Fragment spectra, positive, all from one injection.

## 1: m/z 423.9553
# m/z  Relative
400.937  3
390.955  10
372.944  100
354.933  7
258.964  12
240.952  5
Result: Likely inorganic or metal-containing ion. Retention time: 1.7 min.

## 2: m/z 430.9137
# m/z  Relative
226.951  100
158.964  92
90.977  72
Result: Likely inorganic or metal-containing ion. Retention time: 1.8 min.

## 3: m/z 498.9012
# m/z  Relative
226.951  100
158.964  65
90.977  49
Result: Likely salt cluster ion: C7H3O10F6Na6+. Retention time: 1.8 min.

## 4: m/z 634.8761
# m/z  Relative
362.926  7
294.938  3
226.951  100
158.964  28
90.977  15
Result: Likely inorganic or metal-containing ion. Retention time: 1.8 min.

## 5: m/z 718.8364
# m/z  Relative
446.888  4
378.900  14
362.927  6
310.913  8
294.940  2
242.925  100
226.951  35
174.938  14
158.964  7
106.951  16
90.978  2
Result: Likely salt cluster ion: C10H10O20Na10K+. Retention time: 1.8 min.

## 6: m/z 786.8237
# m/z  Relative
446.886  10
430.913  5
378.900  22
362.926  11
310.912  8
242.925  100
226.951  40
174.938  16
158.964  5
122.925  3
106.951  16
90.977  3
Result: Likely salt cluster ion: C11H7O18F6Na9K+. Retention time: 1.8 min.

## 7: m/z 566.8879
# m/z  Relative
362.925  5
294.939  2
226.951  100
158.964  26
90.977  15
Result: Likely inorganic or metal-containing ion. Retention time: 1.8 min.

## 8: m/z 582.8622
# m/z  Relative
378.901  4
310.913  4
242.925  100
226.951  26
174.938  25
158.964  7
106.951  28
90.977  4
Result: Likely inorganic or metal-containing ion. Retention time: 1.8 min.

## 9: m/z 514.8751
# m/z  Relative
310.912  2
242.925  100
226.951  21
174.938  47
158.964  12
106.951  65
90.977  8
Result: Likely inorganic or metal-containing ion. Retention time: 1.8 min.

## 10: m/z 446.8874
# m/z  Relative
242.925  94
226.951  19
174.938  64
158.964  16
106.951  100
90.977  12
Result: Likely inorganic or metal-containing ion. Retention time: 1.8 min.

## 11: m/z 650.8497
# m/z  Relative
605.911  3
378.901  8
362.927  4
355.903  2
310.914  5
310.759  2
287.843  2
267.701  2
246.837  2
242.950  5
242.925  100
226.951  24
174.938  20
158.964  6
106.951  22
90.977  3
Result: Likely inorganic or metal-containing ion. Retention time: 1.8 min.

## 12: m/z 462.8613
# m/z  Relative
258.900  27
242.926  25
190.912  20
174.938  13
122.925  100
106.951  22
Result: Likely inorganic or metal-containing ion. Retention time: 1.8 min.

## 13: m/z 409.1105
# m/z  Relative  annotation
409.110  100  precursor
343.822  4
337.383  4
337.337  7
337.300  5
304.319  4
297.705  4
249.782  4
247.058  37  C11H12NaO5+
241.963  4
230.044  4
203.053  6  C6H12NaO6+
185.042  41  C6H10NaO5+
183.775  4
109.139  4
72.063  3
Result: The ion is C17H22NaO10+. This scan alone may not settle the call. Retention time: 3.9 min.
Ranked candidates for C17H22O10 [M+Na]+: COOc1ccc(C=CC(=O)OC2OC(CO)C(O)C(O)C2O)cc1OC, p=6% | Sinapic acid O-glucoside, COc1cc(C=CC(=O)O)cc(OC)c1OC1OC(CO)C(O)C(O)C1O, p=5% | Sinapoylhexoside, COc1cc(C=CC(=O)OC2OC(CO)C(O)C(O)C2O)cc(OC)c1O, p=4% | none of these, p=85%

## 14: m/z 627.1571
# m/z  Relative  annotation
337.359  4
337.317  8
337.282  6
319.045  100  C15H11O8+
303.049  4  C15H11O7+
302.703  5
295.064  4
251.848  5
198.124  4
163.082  4
150.146  4
147.044  28  C9H7O2+
133.978  4
113.091  4
85.029  14  C4H5O2+
71.050  8  C4H7O+
59.969  4
Result: [M+H]+ of C27H30O17; probably myricetin-3-rutinoside, CC1OC(OCC2OC(Oc3c(-c4cc(O)c(O)c(O)c4)oc4cc(O)cc(O)c4c3=O)C(O)C(O)C2O)C(O)C(O)C1O or a near isomer. Retention time: 4.1 min.

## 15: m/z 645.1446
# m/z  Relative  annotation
560.828  3
483.093  22  C24H19O11+
439.432  3
389.050  8  C18H13O10+
354.869  3
337.292  5
337.257  6
319.045  100  C15H11O8+
210.219  3
205.010  3
197.900  2
165.055  16  C9H9O3+
153.018  3
147.044  13  C9H7O2+
123.044  12  C7H7O2+
87.019  3
85.029  4
Result: Ion C30H29O16+, likely [M+H]+ of C30H28O16; structure open. Retention time: 4.2 min.

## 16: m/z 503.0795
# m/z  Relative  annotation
503.079  100  precursor
492.516  2
341.027  25  C15H10NaO8+
340.019  7  C15H9NaO8+•
317.085  3
304.849  1
284.873  1
185.042  14  C6H10NaO5+
123.976  1
113.898  1
82.905  1
69.035  1
Result: Tentatively Myricetin-3-O-galactoside, O=c1c(OC2OC(CO)C(O)C(O)C2O)c(-c2cc(O)c(O)c(O)c2)oc2cc(O)cc(O)c12 or a related isomer (C21H20O13, [M+Na]+). Retention time: 4.2 min.
Ranked candidates for C21H20O13 [M+Na]+: Myricetin-3-O-galactoside, O=c1c(OC2OC(CO)C(O)C(O)C2O)c(-c2cc(O)c(O)c(O)c2)oc2cc(O)cc(O)c12, p=63% | none of these, p=37%

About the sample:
Species: Monolena
Instrument: Orbitrap Fusion
Study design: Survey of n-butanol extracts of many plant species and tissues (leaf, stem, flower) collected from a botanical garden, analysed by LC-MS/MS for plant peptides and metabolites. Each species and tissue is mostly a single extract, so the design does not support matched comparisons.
Setting: botanical garden, adult live plants
Material: stem
Study: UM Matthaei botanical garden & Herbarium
Tags: Plant peptides
Repository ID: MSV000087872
